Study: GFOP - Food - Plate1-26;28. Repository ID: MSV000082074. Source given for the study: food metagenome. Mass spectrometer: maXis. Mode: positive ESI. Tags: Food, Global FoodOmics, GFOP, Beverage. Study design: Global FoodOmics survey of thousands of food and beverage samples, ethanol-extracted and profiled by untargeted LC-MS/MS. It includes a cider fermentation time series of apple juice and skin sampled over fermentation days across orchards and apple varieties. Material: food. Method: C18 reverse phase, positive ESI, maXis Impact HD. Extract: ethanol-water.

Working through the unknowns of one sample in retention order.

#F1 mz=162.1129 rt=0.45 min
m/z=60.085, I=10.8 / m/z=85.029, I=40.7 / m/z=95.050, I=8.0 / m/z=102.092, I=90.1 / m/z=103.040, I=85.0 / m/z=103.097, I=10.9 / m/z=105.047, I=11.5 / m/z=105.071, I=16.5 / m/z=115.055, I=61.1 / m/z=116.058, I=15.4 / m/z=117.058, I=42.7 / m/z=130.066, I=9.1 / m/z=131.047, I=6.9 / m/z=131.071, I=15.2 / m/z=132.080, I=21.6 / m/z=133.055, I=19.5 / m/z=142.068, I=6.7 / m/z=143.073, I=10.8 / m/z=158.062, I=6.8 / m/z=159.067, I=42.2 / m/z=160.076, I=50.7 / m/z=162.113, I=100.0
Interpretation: The ion is C7H16NO3+.

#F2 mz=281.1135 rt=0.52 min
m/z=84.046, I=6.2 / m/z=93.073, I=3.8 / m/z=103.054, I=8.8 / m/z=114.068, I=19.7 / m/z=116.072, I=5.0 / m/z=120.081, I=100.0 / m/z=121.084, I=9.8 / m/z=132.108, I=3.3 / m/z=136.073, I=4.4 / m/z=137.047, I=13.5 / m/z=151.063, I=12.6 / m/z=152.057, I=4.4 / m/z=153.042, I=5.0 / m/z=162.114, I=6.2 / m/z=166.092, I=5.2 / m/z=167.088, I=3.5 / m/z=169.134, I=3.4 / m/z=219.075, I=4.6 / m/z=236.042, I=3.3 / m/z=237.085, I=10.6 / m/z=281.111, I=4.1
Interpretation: Ion C13H17N2O5+, likely [M+H]+ of C13H16N2O5; structure open.
Chance of each structure for C13H16N2O5 [M+H]+: H-phe-asp-oh, NC(Cc1ccccc1)C(=O)NC(CC(=O)O)C(=O)O (0.39) | Asp-Phe, NC(CC(=O)O)C(=O)NC(Cc1ccccc1)C(=O)O (0.07) | none of these (0.54)
Peaks: m/z 103.054 C8H7+ (loss of C5H10N2O5) | m/z 120.081 C8H10N+ (loss of C5H7NO5) | m/z 137.047 C7H7NO2+• | m/z 151.063 C8H9NO2+•

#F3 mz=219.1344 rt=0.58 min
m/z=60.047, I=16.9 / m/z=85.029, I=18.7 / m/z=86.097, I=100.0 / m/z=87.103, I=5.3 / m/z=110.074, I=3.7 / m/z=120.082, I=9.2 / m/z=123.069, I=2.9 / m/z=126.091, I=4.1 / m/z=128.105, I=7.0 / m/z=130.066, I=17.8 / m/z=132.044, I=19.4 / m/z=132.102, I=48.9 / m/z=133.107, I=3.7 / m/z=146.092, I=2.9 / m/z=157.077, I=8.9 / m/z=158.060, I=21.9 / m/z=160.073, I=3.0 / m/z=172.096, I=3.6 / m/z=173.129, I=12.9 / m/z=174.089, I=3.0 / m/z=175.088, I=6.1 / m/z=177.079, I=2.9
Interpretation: Ion C9H19N2O4+, likely [M+H]+ of C9H18N2O4; structure open. Class: Carboxylic acids and derivatives. This scan alone may not settle the call.
Chance of each structure for C9H18N2O4 [M+H]+: Serylleucine, CC(C)CC(NC(=O)C(N)CO)C(=O)O (0.17) | Ser-Ile, CCC(C)C(NC(=O)C(N)CO)C(=O)O (0.05) | Leu-Ser, CC(C)CC(N)C(=O)NC(CO)C(=O)O (0.03) | none of these (0.75)
Peaks: m/z 85.029 C4H5O2+ (loss of C5H14N2O2) | m/z 86.097 C5H12N+ (loss of C4H7NO4) | m/z 126.091 C7H12NO+ (loss of C2H7NO3) | m/z 130.066 C9H8N+ (loss of H11NO4) | m/z 132.102 C6H14NO2+ (loss of C3H5NO2) | m/z 173.129 C8H17N2O2+ (loss of CH2O2)

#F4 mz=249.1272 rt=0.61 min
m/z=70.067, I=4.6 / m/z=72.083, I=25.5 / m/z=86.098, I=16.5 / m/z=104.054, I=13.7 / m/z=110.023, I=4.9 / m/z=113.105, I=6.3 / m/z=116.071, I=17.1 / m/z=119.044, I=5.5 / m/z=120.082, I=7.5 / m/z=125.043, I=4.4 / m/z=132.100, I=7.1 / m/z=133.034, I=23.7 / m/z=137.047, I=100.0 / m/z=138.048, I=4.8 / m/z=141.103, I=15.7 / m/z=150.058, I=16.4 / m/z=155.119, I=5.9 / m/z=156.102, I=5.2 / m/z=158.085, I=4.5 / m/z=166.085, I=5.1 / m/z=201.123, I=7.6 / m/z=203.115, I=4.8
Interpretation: Low-mass fragments fit 155.119 C8H15N2O+, 116.071 C5H10NO2+. Formula: undetermined. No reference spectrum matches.

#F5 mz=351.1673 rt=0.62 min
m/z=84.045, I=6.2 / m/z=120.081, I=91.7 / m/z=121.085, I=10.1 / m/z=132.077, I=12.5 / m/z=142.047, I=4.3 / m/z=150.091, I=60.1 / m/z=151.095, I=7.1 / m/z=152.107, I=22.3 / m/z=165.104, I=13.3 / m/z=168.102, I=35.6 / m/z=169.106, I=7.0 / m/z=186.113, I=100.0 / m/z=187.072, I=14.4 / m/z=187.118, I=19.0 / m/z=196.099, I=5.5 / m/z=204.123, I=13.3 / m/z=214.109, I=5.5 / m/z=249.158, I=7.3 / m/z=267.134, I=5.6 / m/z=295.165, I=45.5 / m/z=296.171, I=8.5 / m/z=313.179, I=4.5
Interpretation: Likely Phe-Gln-Gly, NC(=O)CCC(NC(=O)C(N)Cc1ccccc1)C(=O)NCC(=O)O or a close isomer (C16H22N4O5, [M+H]+). This scan alone may not settle the call.
Chance of each structure for C16H22N4O5 [M+H]+: Phe-Gln-Gly, NC(=O)CCC(NC(=O)C(N)Cc1ccccc1)C(=O)NCC(=O)O (0.71) | none of these (0.29)
Peaks: m/z 84.045 C4H6NO+ | m/z 120.081 C8H10N+ | m/z 132.077 C4H10N3O2+ | m/z 150.091 C9H12NO+ | m/z 152.107 C9H14NO+ (loss of C7H9N3O4) | m/z 168.102 C9H14NO2+ (loss of C7H9N3O3) | m/z 186.113 C9H16NO3+ (loss of C7H7N3O2) | m/z 187.072 C7H11N2O4+ (loss of C9H12N2O) | m/z 204.123 C9H18NO4+ (loss of C7H5N3O) | m/z 214.109 C10H16NO4+ (loss of C6H7N3O) | m/z 267.134 C13H19N2O4+ (loss of C3H4N2O) | m/z 295.165 C15H23N2O4+ (loss of CN2O)

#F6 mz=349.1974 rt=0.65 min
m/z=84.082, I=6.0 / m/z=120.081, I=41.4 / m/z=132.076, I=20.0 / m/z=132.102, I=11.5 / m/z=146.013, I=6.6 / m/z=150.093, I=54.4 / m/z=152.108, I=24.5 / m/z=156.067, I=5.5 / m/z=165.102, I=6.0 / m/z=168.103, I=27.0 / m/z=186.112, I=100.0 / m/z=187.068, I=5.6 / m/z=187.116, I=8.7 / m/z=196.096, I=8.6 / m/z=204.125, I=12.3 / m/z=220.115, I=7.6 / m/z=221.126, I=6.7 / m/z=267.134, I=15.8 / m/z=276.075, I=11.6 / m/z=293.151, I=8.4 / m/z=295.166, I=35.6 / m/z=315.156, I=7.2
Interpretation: Ion C15H29N2O7+, likely [M+H]+ of C15H28N2O7; structure open.
Peaks: m/z 120.081 C8H10N+ | m/z 132.102 C6H14NO2+ | m/z 152.108 C9H14NO+ (loss of C6H15NO6) | m/z 156.067 C7H10NO3+ (loss of C8H19NO4) | m/z 165.102 C9H13N2O+ (loss of C6H16O6) | m/z 168.103 C9H14NO2+ (loss of C6H15NO5) | m/z 186.112 C9H16NO3+ (loss of C6H13NO4) | m/z 204.125 C12H16N2O+• | m/z 267.134 C13H19N2O4+ (loss of C2H10O3) | m/z 295.166 C15H23N2O4+ (loss of 3 H2O) | m/z 315.156 C14H23N2O6+ (loss of CH6O)

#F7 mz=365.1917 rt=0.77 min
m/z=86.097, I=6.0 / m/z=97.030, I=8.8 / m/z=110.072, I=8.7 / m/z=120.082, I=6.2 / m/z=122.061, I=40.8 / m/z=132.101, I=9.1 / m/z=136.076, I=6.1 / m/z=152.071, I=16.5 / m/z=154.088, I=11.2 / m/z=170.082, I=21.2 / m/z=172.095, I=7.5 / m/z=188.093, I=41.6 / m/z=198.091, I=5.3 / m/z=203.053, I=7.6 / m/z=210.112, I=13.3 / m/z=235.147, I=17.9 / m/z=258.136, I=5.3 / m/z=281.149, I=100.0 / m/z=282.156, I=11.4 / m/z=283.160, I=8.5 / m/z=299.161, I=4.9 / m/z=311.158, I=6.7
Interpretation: Ion C15H29N2O8+, likely [M+H]+ of C15H28N2O8; structure open. Class: Carboxylic acids and derivatives.
Chance of each structure for C15H28N2O8 [M+H]+: CC(C)CC(NC(=O)C(C)NCC(=O)C(O)C(O)C(O)CO)C(=O)O (in silico) (0.08) | CC(C)CC(NC(=O)C(C)NC(C=O)C(O)C(O)C(O)CO)C(=O)O (in silico) (0.04) | none of these (0.88)
Peaks: m/z 86.097 C5H12N+ | m/z 120.082 C8H10N+ | m/z 122.061 C7H8NO+ | m/z 136.076 C8H10NO+ | m/z 152.071 C8H10NO2+ | m/z 170.082 C8H12NO3+ (loss of C7H17NO5) | m/z 188.093 C8H14NO4+ (loss of C7H15NO4) | m/z 198.091 C13H12NO+ (loss of C2H17NO7) | m/z 203.053 C3H11N2O8+ (loss of C12H18) | m/z 258.136 C12H20NO5+ (loss of C3H9NO3) | m/z 282.156 C11H24NO7+ (loss of C4H5NO) | m/z 299.161 C14H23N2O5+ (loss of CH6O3)

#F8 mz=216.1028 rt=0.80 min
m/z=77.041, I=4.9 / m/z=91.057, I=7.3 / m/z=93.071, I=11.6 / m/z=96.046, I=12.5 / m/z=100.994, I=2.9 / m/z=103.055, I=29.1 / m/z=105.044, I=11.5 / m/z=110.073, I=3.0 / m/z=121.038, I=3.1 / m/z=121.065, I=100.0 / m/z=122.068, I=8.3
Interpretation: Tentative formulas, best first: C13H14NO2+ (44% of fragment height). If right, neutral C13H13NO2, [M+H]+. If C13H14NO2+: fragment formulas: 121.065 C8H9O+, 103.055 C8H7+. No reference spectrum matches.

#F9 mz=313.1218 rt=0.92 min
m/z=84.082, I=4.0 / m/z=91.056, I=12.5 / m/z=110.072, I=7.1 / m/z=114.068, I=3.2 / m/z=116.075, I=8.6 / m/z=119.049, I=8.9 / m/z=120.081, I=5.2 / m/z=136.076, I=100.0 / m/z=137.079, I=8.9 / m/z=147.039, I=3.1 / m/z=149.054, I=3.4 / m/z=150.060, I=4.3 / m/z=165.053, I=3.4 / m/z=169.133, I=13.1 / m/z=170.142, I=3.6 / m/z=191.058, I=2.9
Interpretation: [M+H]+ of C14H20N2O4S; a weak lead is Tyr-Met, CSCCC(NC(=O)C(N)Cc1ccc(O)cc1)C(=O)O or something close to it. Class: Carboxylic acids and derivatives.
Chance of each structure for C14H20N2O4S [M+H]+: Tyr-Met, CSCCC(NC(=O)C(N)Cc1ccc(O)cc1)C(=O)O (0.67) | Methionyl-tyrosine, CSCCC(N)C(=O)NC(Cc1ccc(O)cc1)C(=O)O (0.04) | none of these (0.29)
Peaks: m/z 84.082 C5H10N+ | m/z 119.049 C8H7O+ (loss of C6H14N2O3S) | m/z 120.081 C8H10N+ (loss of C6H11NO4S) | m/z 136.076 C8H10NO+ (loss of C6H11NO3S) | m/z 169.133 C9H17N2O+ (loss of C5H4O3S)

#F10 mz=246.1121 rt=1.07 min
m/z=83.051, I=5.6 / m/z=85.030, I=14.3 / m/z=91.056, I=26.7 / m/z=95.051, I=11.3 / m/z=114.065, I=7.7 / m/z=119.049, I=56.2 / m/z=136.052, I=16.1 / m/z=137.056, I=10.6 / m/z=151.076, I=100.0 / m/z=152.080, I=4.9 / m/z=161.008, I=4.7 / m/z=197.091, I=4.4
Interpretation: Ion formula probably C14H16NO3+.
Peaks: m/z 119.049 C8H7O+ (loss of C6H9NO2) | m/z 136.052 C8H8O2+• | m/z 151.076 C9H11O2+ (loss of C5H5NO)

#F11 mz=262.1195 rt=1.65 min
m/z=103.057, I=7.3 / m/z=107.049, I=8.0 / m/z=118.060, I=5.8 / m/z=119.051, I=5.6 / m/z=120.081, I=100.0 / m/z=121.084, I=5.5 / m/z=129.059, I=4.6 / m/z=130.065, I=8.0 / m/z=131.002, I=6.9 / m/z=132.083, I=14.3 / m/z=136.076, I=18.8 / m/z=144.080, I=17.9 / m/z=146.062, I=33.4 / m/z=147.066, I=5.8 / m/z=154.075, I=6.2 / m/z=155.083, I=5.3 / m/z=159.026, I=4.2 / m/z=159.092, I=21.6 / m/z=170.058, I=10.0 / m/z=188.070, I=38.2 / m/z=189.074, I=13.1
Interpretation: Likely Glycyl-tryptophan, NCC(=O)NC(Cc1c[nH]c2ccccc12)C(=O)O or a close isomer (C13H15N3O3, [M+H]+). Class: Carboxylic acids and derivatives.
Chance of each structure for C13H15N3O3 [M+H]+: Glycyl-tryptophan, NCC(=O)NC(Cc1c[nH]c2ccccc12)C(=O)O (0.70) | none of these (0.30)
Peaks: m/z 107.049 C7H7O+ (loss of C6H9N3O2) | m/z 118.060 C3H8N3O2+ (loss of C10H8O) | m/z 120.081 C8H10N+ (loss of C5H6N2O3) | m/z 130.065 C9H8N+ (loss of C4H8N2O3) | m/z 136.076 C8H10NO+ (loss of C5H6N2O2) | m/z 144.080 C10H10N+ (loss of C3H6N2O3) | m/z 155.083 C7H11N2O2+ (loss of C6H5NO) | m/z 159.092 C10H11N2+ (loss of C3H5NO3)

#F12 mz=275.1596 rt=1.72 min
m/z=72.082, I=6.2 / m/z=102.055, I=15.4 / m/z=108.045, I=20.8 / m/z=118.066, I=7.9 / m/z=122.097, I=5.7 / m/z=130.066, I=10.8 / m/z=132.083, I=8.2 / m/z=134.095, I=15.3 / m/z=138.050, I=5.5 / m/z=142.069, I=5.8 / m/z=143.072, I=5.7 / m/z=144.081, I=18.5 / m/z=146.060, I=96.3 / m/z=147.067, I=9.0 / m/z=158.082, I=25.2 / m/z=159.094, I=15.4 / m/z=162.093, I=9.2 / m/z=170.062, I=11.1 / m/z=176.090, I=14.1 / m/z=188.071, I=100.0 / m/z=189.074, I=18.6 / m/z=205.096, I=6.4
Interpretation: Low-mass fragments fit 158.082 C7H12NO3+, 144.081 C10H10N+, 130.066 C9H8N+, 122.097 C8H12N+, 118.066 C8H8N+, 102.055 C4H8NO2+. Formula: undetermined. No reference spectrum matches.

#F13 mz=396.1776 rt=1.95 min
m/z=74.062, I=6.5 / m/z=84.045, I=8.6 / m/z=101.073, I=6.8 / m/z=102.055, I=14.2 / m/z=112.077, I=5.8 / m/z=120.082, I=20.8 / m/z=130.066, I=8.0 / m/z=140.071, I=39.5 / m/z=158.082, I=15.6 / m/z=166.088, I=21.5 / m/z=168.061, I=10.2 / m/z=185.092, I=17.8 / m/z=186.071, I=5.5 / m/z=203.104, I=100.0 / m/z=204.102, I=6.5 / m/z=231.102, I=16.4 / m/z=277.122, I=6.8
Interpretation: [M+H]+ of C18H25N3O7; a weak lead is Thr-Glu-Phe, CC(O)C(N)C(=O)NC(CCC(=O)O)C(=O)NC(Cc1ccccc1)C(=O)O or something close to it. Class: Carboxylic acids and derivatives.
Chance of each structure for C18H25N3O7 [M+H]+: Thr-Glu-Phe, CC(O)C(N)C(=O)NC(CCC(=O)O)C(=O)NC(Cc1ccccc1)C(=O)O (0.65) | Glu-Thr-Phe, CC(O)C(NC(=O)C(N)CCC(=O)O)C(=O)NC(Cc1ccccc1)C(=O)O (0.07) | none of these (0.28)
Peaks: m/z 84.045 C4H6NO+ | m/z 102.055 C4H8NO2+ | m/z 112.077 C6H10NO+ | m/z 120.082 C8H10N+ | m/z 130.066 C9H8N+ | m/z 140.071 C7H10NO2+ | m/z 158.082 C7H12NO3+ | m/z 166.088 C9H12NO2+ | m/z 185.092 C8H13N2O3+ | m/z 203.104 C8H15N2O4+ (loss of C10H11NO3) | m/z 204.102 C12H14NO2+ (loss of C6H12N2O5) | m/z 231.102 C14H15O3+ (loss of C4H11N3O4)

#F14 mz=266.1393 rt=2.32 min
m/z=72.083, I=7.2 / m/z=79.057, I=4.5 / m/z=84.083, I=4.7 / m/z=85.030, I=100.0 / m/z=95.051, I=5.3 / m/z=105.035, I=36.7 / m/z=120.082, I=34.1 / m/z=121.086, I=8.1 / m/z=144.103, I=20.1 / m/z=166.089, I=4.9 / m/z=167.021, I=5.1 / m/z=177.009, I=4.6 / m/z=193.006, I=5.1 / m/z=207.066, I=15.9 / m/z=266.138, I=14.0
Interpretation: The ion is C14H20NO4+. This scan alone may not settle the call.

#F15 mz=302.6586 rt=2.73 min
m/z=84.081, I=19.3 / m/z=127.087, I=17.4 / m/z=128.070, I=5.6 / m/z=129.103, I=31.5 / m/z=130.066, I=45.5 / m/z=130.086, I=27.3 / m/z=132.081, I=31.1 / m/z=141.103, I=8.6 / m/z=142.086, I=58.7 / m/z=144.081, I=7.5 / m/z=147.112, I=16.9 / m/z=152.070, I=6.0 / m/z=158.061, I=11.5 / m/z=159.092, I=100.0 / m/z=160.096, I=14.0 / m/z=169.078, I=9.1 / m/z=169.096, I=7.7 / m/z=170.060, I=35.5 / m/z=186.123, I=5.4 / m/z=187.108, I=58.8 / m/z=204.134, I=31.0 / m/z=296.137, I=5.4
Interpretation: Low-mass fragments fit 84.081 C5H10N+. Often a marker: 84.081 (lysine or pipecolate immonium); isomers are possible. Formula: undetermined. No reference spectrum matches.

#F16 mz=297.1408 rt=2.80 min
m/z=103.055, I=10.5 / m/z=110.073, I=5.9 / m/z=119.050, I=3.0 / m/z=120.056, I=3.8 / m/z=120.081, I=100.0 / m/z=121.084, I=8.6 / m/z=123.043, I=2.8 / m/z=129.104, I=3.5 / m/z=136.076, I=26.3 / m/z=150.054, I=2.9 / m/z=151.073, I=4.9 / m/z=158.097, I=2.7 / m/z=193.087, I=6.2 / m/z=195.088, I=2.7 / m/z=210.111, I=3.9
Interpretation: Low-mass fragments fit 120.081 C8H10N+, 103.055 C8H7+. Often a marker: 120.081 (phenylalanine immonium); isomers are possible. Formula: undetermined. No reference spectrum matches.

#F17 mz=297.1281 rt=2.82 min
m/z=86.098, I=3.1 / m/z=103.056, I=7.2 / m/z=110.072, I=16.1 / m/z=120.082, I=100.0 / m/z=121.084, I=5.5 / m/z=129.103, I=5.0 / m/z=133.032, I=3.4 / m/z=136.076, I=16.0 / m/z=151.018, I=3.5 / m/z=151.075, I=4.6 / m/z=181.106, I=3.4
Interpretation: [M+H]+ of C14H20N2O3S; a weak lead is H-Phe-Met-OH, CSCCC(NC(=O)C(N)Cc1ccccc1)C(=O)O or something close to it. Class: Carboxylic acids and derivatives.
Chance of each structure for C14H20N2O3S [M+H]+: H-Phe-Met-OH, CSCCC(NC(=O)C(N)Cc1ccccc1)C(=O)O (0.69) | none of these (0.31)
Peaks: m/z 120.082 C8H10N+ (loss of C6H11NO3S) | m/z 129.103 C6H13N2O+ (loss of C8H8O2S) | m/z 136.076 C8H10NO+ (loss of C6H11NO2S) | m/z 151.075 C9H11O2+ (loss of C5H10N2OS)

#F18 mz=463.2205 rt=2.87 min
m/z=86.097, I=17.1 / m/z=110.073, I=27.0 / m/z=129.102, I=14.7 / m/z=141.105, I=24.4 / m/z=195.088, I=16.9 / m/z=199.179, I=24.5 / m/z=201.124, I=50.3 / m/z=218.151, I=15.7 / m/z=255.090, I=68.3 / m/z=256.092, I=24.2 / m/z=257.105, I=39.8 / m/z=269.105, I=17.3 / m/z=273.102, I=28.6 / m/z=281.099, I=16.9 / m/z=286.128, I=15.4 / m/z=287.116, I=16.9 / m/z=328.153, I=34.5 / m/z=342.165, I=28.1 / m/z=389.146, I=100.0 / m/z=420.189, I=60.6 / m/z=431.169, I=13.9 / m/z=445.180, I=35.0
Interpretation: Low-mass fragments fit 86.097 C5H12N+. Often a marker: 86.097 (leucine or isoleucine immonium); isomers are possible. Formula: undetermined. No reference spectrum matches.

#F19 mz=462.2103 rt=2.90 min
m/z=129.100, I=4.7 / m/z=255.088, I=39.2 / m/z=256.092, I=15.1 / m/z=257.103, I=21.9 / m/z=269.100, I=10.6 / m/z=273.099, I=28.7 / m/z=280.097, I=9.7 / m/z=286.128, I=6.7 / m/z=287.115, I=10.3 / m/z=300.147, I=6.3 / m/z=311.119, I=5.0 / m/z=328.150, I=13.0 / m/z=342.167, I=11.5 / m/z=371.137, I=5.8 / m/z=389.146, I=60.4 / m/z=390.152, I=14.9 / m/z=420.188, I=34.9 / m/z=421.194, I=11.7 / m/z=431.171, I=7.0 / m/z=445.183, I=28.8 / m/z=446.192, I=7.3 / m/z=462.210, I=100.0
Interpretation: Mass differences fit NH3 to 445.183. Tentative formulas, best first: C20H36N3O5S2+ (92% of fragment height); C19H32N3O10+ (90% of fragment height). If C20H36N3O5S2+: fragments: 445.183 C20H33N2O5S2+, 420.188 C19H34NO5S2+, 389.146 C18H29O5S2+, 371.137 C18H27O4S2+, 342.167 C16H28N3OS2+, 328.150 C18H22N3OS+, 300.147 C15H26NOS2+, 287.115 C14H23O2S2+, 280.097 C9H18N3O5S+, 273.099 C13H21O2S2+, 257.103 C13H21OS2+, 255.088 C13H19OS2+. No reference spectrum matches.

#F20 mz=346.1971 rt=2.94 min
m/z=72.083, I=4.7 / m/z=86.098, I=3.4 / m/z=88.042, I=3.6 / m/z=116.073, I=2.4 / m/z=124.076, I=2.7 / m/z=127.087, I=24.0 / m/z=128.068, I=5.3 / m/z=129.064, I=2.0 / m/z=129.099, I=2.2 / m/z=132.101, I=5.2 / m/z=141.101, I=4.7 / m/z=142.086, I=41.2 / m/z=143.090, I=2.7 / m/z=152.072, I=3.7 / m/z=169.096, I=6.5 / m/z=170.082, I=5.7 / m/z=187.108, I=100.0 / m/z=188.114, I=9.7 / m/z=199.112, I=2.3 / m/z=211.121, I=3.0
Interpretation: [M+H]+ of C15H27N3O6; a weak lead is Asp-Val-Leu, CC(C)CC(NC(=O)C(NC(=O)C(N)CC(=O)O)C(C)C)C(=O)O or something close to it. Class: Polypeptides.
Chance of each structure for C15H27N3O6 [M+H]+: Asp-Val-Leu, CC(C)CC(NC(=O)C(NC(=O)C(N)CC(=O)O)C(C)C)C(=O)O (0.15) | Asp-Val-Ile, CCC(C)C(NC(=O)C(NC(=O)C(N)CC(=O)O)C(C)C)C(=O)O (0.08) | none of these (0.77)
Peaks: m/z 127.087 C6H11N2O+ | m/z 142.086 C7H12NO2+ | m/z 170.082 C8H12NO3+ (loss of C7H16N2O3) | m/z 187.108 C8H15N2O3+ (loss of C7H13NO3)

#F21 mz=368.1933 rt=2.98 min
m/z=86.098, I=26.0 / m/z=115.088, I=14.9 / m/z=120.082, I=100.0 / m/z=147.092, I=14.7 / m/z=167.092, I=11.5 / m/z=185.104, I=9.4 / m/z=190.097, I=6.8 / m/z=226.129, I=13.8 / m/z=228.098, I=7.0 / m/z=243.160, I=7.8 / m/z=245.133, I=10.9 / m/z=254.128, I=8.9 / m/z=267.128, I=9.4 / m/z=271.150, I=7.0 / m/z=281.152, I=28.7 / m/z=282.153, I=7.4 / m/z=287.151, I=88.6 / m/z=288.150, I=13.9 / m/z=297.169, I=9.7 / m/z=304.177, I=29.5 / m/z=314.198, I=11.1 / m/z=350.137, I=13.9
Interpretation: Mass differences fit CH2O2 + H2O to 304.177. Low-mass fragments fit 147.092 C9H11N2+, 120.082 C8H10N+, 115.088 C5H11N2O+. Often a marker: 120.082 (phenylalanine immonium); isomers are possible. Tentative formulas, best first: C16H26N5O5+ (68% of fragment height). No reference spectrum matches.

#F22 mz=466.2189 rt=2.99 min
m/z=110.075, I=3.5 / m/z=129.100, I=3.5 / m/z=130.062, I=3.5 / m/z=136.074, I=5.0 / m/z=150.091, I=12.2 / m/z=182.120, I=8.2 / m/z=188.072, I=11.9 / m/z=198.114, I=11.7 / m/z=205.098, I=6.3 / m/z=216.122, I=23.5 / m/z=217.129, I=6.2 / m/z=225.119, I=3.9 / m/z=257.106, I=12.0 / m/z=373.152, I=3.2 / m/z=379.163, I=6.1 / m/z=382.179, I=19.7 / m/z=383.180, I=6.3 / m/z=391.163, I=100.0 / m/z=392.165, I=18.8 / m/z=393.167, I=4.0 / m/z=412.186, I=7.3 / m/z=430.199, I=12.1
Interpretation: Ion C22H32N3O8+, likely [M+H]+ of C22H31N3O8; structure open. This scan alone may not settle the call.
Chance of each structure for C22H31N3O8 [M+H]+: CC(C)C(NCC(=O)C(O)C(O)C(O)CO)C(=O)NC(Cc1c[nH]c2ccccc12)C(=O)O (in silico) (0.10) | CC(C)C(NCC1(O)OC(CO)C(O)C1O)C(=O)NC(Cc1c[nH]c2ccccc12)C(=O)O (in silico) (0.05) | none of these (0.85)
Peaks: m/z 150.091 C9H12NO+ | m/z 188.072 C11H10NO2+ | m/z 198.114 C10H16NO3+ | m/z 205.098 C11H13N2O2+ | m/z 257.106 C15H15NO3+• | m/z 391.163 C20H25NO7+• | m/z 412.186 C22H26N3O5+ (loss of 3 H2O) | m/z 430.199 C22H28N3O6+ (loss of 2 H2O)
